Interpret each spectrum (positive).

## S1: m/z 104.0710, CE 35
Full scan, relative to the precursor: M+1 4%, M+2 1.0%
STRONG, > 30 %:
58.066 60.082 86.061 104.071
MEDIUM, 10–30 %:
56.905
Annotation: The ion is C4H10NO2+. RT = 2 s.
Structure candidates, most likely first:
- gamma-Butyrolactone, O=C1CCCO1 as [M+NH4]+: 0.30
- 1-amino-1-hydroxybutan-2-one, CCC(=O)C(N)O as [M+H]+: 0.13
- not listed: 0.57
Peaks:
- m/z 104.071 C4H10NO2+ (precursor)
- m/z 86.061 C4H8NO+ (H2O lost)
- m/z 60.082 C3H10N+ (CO2 lost)
- m/z 58.066 C3H8N+ (CH2O2 lost)

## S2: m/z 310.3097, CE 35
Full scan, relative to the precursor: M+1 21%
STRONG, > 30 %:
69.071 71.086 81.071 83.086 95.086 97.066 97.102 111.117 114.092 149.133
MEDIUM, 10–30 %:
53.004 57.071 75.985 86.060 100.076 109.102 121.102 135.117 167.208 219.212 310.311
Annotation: The ion is C20H40NO+. RT = 18 s.
Peaks:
- m/z 310.311 C20H40NO+ (precursor)
- m/z 149.133 C11H17+ (C9H23NO lost)
- m/z 135.117 C10H15+ (C10H25NO lost)
- m/z 121.102 C9H13+ (C11H27NO lost)
- m/z 114.092 C6H12NO+ (C14H28 lost)
- m/z 111.117 C8H15+ (C12H25NO lost)
- m/z 109.102 C8H13+
- m/z 100.076 C5H10NO+
- m/z 97.102 C7H13+
- m/z 97.066 C6H9O+
- m/z 95.086 C7H11+
- m/z 86.060 C4H8NO+
- m/z 83.086 C6H11+
- m/z 81.071 C6H9+
- m/z 71.086 C5H11+
- m/z 69.071 C5H9+
- m/z 57.071 C4H9+

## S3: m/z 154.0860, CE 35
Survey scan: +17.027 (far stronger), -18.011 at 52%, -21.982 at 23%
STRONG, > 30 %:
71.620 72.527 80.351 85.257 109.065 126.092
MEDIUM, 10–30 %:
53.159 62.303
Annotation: Best ion formula, uncertain: C8H12NO2+. This ion alone may not settle the call. RT = 74 s

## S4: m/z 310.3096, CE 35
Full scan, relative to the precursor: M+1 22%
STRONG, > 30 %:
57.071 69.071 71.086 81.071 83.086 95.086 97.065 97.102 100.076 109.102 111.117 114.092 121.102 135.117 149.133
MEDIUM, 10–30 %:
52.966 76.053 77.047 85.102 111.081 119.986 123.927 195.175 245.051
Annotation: Likely formula C20H39NO ([M+H]+, ion C20H40NO+). Class: Fatty Acyls. RT = 90 s.
Peaks:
- m/z 195.175 C13H23O+ (C7H17N lost)
- m/z 149.133 C11H17+ (C9H23NO lost)
- m/z 135.117 C10H15+ (C10H25NO lost)
- m/z 121.102 C9H13+ (C11H27NO lost)
- m/z 114.092 C6H12NO+ (C14H28 lost)
- m/z 111.117 C8H15+ (C12H25NO lost)
- m/z 111.081 C7H11O+ (C13H29N lost)
- m/z 109.102 C8H13+
- m/z 100.076 C5H10NO+
- m/z 97.102 C7H13+
- m/z 97.065 C6H9O+
- m/z 95.086 C7H11+
- m/z 85.102 C6H13+
- m/z 83.086 C6H11+
- m/z 81.071 C6H9+
- m/z 71.086 C5H11+
- m/z 69.071 C5H9+
- m/z 57.071 C4H9+

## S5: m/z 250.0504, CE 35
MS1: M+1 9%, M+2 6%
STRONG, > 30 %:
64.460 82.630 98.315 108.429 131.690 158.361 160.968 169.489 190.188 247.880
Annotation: The ion is C7H17KNO4S+. This ion alone may not settle the call. Some main peaks are unassigned, so the spectrum may be mixed. RT = 91 s

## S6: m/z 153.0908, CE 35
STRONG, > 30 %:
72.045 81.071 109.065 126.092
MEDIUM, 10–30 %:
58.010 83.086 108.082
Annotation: Best ion formula, uncertain: C9H13O2+. Some main peaks are unassigned, so the spectrum may be mixed. The spectrum may be mixed. RT = 126 s

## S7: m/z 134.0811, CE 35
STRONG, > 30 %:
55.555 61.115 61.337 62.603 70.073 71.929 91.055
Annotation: The ion is C5H12NO3+. Some main peaks are unassigned, so the spectrum may be mixed. The spectrum may be mixed. RT = 175 s

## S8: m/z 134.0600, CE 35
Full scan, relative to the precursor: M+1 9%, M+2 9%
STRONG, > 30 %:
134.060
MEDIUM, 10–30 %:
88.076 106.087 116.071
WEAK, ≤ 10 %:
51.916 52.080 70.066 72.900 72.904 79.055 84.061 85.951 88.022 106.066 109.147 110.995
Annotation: Best ion formula, uncertain: C8H8NO+. May be an in-source fragment. RT = 182 s

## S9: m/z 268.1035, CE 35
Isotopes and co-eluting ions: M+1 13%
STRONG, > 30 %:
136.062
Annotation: [M+H]+ of C10H13N5O4; probably Adenosine, Nc1ncnc2c1ncn2C1OC(CO)C(O)C1O or a near isomer. Class: Purine nucleosides. RT = 191 s.
Structure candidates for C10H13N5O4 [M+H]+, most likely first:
- Adenosine, Nc1ncnc2c1ncn2C1OC(CO)C(O)C1O: 0.48
- not listed: 0.52
Peaks:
- m/z 136.062 C5H6N5+ (C5H8O4 lost)

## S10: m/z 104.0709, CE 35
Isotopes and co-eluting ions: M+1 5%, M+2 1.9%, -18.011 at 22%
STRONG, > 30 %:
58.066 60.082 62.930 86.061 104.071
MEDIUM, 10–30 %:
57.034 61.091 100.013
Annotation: [M+H]+ of C4H9NO2; probably 3-aminoisobutanoic acid, CC(CN)C(=O)O or a near isomer. Class: Carboxylic acids and derivatives. RT = 198 s.
Structure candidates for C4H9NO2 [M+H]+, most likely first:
- 3-aminoisobutanoic acid, CC(CN)C(=O)O: 0.35
- not listed: 0.65
Peaks:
- m/z 104.071 C4H10NO2+ (precursor)
- m/z 86.061 C4H8NO+ (H2O lost)
- m/z 60.082 C3H10N+ (CO2 lost)
- m/z 58.066 C3H8N+ (CH2O2 lost)
- m/z 57.034 C3H5O+ (CH5NO lost)

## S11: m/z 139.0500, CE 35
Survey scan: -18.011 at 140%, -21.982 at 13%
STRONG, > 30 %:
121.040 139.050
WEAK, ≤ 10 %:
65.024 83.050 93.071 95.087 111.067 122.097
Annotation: Likely formula C6H6N2O2 ([M+H]+, ion C6H7N2O2+). RT = 198 s.
Structure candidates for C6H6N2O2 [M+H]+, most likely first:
- Urocanic acid, O=C(O)C=Cc1cnc[nH]1: 0.46
- 2-aminonicotinic acid, Nc1ncccc1C(=O)O: 0.09
- Nicoxamat, O=C(NO)c1cccnc1: 0.08
- not listed: 0.37
Peaks:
- m/z 139.050 C6H7N2O2+ (precursor)
- m/z 121.040 C6H5N2O+ (H2O lost)
- m/z 83.050 C5H7O+ (CN2O lost)

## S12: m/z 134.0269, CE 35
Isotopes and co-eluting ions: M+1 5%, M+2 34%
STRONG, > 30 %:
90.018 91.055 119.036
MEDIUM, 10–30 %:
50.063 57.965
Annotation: Best ion formula, uncertain: C4H8NO2S+. Some main peaks are unassigned, so the spectrum may be mixed. RT = 205 s

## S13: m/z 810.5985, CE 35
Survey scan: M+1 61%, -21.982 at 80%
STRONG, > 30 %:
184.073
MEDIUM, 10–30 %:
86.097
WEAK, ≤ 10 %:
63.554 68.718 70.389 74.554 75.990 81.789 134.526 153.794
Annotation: Likely formula C46H84NO8P ([M+H]+, ion C46H85NO8P+). Class: Glycerophospholipids. RT = 214 s.
Peaks:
- m/z 184.073 C5H15NO4P+
- m/z 86.097 C5H12N+

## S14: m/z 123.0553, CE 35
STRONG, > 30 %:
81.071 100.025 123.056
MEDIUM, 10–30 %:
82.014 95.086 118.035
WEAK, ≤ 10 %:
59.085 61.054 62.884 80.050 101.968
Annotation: Fragments with one fitting formula: 80.050 C5H6N+, 59.085 C4H11+. The spectrum may be mixed. RT = 224 s

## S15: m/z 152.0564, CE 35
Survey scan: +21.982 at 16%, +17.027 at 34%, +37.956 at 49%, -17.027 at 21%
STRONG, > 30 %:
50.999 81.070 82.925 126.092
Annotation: Best ion formula, uncertain: C5H6N5O+. Some main peaks are unassigned, so the spectrum may be mixed. RT = 224 s

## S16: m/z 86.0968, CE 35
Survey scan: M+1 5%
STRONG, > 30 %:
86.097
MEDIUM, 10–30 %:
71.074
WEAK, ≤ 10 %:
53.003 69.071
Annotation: Best ion formula, uncertain: C5H12N+. RT = 253 s.
Peaks:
- m/z 86.097 C5H12N+ (precursor)
- m/z 69.071 C5H9+ (NH3 lost)

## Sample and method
Organism: Homo sapiens
Mass spectrometer: Thermo Q Exactive Orbitrap
Study design: Primary NK cells from human blood and mouse spleen were profiled by metabolomics either freshly isolated or after 3 days of IL-2/IL-15 culture. The design compares naive and cytokine-activated NK cells.
Sample metadata: material: primary NK cells from blood; time: day 3; treatment: IL-2 and IL-15 stimulation
Project: Primary human and mouse NK cell metabolomics
